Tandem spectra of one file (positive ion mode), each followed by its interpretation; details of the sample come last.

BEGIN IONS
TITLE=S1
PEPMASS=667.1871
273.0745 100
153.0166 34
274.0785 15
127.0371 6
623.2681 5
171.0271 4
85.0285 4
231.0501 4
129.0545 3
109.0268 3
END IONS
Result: Likely 6''-O-Malonylnaringin, CC1OC(OC2C(Oc3cc(O)c4c(c3)OC(c3ccc(O)cc3)CC4=O)OC(COC(=O)CC(=O)O)C(O)C2O)C(O)C(O)C1O or a close isomer (C30H34O17, [M+H]+). Estimated probability 0.71. Elutes at 4.3 min.
Structure candidates for C30H34O17 [M+H]+, most likely first: 6''-O-Malonylnaringin, CC1OC(OC2C(Oc3cc(O)c4c(c3)OC(c3ccc(O)cc3)CC4=O)OC(COC(=O)CC(=O)O)C(O)C2O)C(O)C(O)C1O: 0.71; other: 0.29
Annotated peaks: m/z 85.0285 C4H5O2+; m/z 127.0371 C6H7O3+; m/z 153.0166 C7H5O4+; m/z 171.0271 C7H7O5+; m/z 273.0745 C15H13O5+

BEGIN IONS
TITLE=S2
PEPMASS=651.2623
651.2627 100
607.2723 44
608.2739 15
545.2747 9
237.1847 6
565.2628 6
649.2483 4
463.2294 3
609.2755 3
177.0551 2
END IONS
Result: C30H44NaO14+; most likely C30H44O14 as [M+Na]+. No structure assigned. This ion alone may not settle the call. Estimated probability 0.78. Elutes at 4.8 min.
Annotated peaks: m/z 177.0551 C10H9O3+; m/z 237.1847 C15H25O2+; m/z 545.2747 C28H42NaO9+; m/z 607.2723 C29H44NaO12+ loss of CO2; m/z 651.2627 C30H44NaO14+ (precursor)

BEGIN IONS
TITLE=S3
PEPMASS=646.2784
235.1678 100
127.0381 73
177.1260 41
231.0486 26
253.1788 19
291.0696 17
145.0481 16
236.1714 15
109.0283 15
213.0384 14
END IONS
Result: Not annotated. Elutes at 4.2 min.

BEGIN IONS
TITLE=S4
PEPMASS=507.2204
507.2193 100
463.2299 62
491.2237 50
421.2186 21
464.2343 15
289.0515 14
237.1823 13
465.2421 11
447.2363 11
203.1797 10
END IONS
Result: C24H36NaO10+; most likely C24H36O10 as [M+Na]+. No structure assigned. Estimated probability 0.80. Elutes at 4.6 min.
Annotated peaks: m/z 203.1797 C15H23+; m/z 463.2299 C23H36NaO8+ loss of CO2; m/z 507.2193 C24H36NaO10+ (precursor)

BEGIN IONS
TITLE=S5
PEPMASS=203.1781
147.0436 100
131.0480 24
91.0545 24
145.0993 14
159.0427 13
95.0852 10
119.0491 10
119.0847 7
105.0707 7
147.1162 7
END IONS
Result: Tentative composition C15H23+. Much of the strong signal is not assigned to this ion. Elutes at 4.4 min.

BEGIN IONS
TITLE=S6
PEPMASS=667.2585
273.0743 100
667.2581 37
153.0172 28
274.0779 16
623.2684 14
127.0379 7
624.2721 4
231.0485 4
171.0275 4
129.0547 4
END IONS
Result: Mass differences fit CO2 to 623.2684. Formula candidates: C32H43O15+ (score 0.32, explains 90%). Elutes at 4.2 min.

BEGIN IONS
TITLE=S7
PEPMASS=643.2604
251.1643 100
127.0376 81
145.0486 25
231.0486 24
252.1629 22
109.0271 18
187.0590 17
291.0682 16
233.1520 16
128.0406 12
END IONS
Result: Unknown. Elutes at 4.6 min.

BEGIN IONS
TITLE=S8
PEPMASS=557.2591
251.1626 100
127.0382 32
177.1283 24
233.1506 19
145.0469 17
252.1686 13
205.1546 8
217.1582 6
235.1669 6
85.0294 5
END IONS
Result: Tentative composition C27H41O12+. Estimated probability 0.79. Elutes at 4.5 min.
Annotated peaks: m/z 85.0294 C4H5O2+; m/z 127.0382 C6H7O3+; m/z 145.0469 C6H9O4+; m/z 177.1283 C12H17O+; m/z 217.1582 C15H21O+; m/z 233.1506 C15H21O2+; m/z 235.1669 C15H23O2+; m/z 251.1626 C15H23O3+

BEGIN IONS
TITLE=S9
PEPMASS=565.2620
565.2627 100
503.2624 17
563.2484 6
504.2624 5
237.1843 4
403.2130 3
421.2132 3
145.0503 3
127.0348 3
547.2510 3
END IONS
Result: C27H42NaO11+; most likely C27H42O11 as [M+Na]+. No structure assigned. This ion alone may not settle the call. Estimated probability 0.87. Elutes at 4.6 min.
Annotated peaks: m/z 127.0348 C4H8NaO3+; m/z 145.0503 C6H9O4+; m/z 237.1843 C15H25O2+; m/z 421.2132 C21H34NaO7+; m/z 503.2624 C26H40NaO8+ loss of CH2O3; m/z 547.2510 C27H40NaO10+ loss of H2O; m/z 565.2627 C27H42NaO11+ (precursor)

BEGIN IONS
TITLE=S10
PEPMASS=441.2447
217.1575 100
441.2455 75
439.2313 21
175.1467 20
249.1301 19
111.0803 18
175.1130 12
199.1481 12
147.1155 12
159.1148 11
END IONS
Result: Formula candidates: C23H37O8+ (score 0.48, explains 91%). Elutes at 4.4 min.

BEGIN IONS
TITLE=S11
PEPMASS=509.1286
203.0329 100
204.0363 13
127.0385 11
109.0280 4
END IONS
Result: [M+H]+ of C23H24O13; a weak lead is CC(O)(CC(=O)O)CC(=O)OCC1OC(Oc2c3ccoc3cc3oc(=O)ccc23)C(O)C(O)C1O or something close to it. Estimated probability 0.70. Elutes at 4.1 min.
Structure candidates for C23H24O13 [M+H]+, most likely first: CC(O)(CC(=O)O)CC(=O)OCC1OC(Oc2c3ccoc3cc3oc(=O)ccc23)C(O)C(O)C1O: 0.70; other: 0.30
Annotated peaks: m/z 127.0385 C6H7O3+; m/z 203.0329 C11H7O4+

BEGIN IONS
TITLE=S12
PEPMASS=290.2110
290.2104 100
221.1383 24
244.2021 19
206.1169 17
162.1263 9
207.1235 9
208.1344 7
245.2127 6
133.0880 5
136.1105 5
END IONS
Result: Tentative composition C18H28NO2+. Estimated probability 0.85. Elutes at 4.8 min.
Annotated peaks: m/z 136.1105 C9H14N+; m/z 162.1263 C11H16N+; m/z 206.1169 C12H16NO2+ loss of C6H12; m/z 244.2021 C17H26N+ loss of CH2O2; m/z 290.2104 C18H28NO2+ (precursor)

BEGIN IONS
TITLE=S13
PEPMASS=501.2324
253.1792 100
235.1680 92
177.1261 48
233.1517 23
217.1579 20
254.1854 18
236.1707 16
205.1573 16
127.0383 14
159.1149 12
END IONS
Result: C24H37O11+; most likely C24H36O11 as [M+H]+. No structure assigned. Estimated probability 0.84. Elutes at 4.0 min.
Annotated peaks: m/z 127.0383 C6H7O3+; m/z 159.1149 C12H15+; m/z 177.1261 C12H17O+; m/z 205.1573 C14H21O+; m/z 217.1579 C15H21O+; m/z 233.1517 C15H21O2+; m/z 235.1680 C15H23O2+; m/z 253.1792 C15H25O3+

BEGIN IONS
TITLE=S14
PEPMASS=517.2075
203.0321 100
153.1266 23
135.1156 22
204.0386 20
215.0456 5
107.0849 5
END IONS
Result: Formula candidates: C27H33O10+ (score 0.33, explains 100%). Elutes at 5.1 min.

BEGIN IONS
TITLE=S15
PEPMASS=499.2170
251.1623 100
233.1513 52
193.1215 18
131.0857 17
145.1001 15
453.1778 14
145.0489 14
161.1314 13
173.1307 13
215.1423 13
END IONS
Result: Tentative composition C24H35O11+. Estimated probability 0.73. Elutes at 3.9 min.
Annotated peaks: m/z 131.0857 C10H11+; m/z 145.0489 C6H9O4+; m/z 145.1001 C11H13+; m/z 161.1314 C12H17+; m/z 173.1307 C13H17+; m/z 193.1215 C12H17O2+; m/z 215.1423 C15H19O+; m/z 233.1513 C15H21O2+; m/z 251.1623 C15H23O3+; m/z 453.1778 C22H29O10+ loss of C2H6O

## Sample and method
Source given for the study: food metagenome
Mass spectrometer: maXis
Preparation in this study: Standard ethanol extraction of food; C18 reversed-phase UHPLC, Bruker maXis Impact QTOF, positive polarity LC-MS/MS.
Material: Grapefruit_raw
Extract: ethanol
Method: C18 UHPLC, positive mode, maXis Impact
Study: GFOP - Food - plate26 fruit/veg mixed
Tags: GFOP, food, fruit, mixed foods
Accession: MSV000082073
